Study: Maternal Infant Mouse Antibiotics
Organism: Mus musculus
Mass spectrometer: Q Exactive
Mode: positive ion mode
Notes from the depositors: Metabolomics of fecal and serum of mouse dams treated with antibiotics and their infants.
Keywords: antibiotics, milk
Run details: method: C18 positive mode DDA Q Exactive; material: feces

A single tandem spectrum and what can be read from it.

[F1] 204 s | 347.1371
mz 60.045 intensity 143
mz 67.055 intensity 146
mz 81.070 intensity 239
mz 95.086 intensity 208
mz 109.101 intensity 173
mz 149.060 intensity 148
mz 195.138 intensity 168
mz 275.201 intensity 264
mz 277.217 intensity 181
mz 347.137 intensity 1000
Likely formula C19H20N2O3 ([M+Na]+, ion C19H20N2NaO3+). This ion alone may not settle the call.
Peaks:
  m/z 60.045 C2H6NO+
  m/z 67.055 C5H7+
  m/z 81.070 C6H9+
  m/z 95.086 C7H11+
  m/z 109.101 C8H13+
  m/z 149.060 C9H9O2+ (C10H11N2NaO lost)
  m/z 347.137 C19H20N2NaO3+ precursor
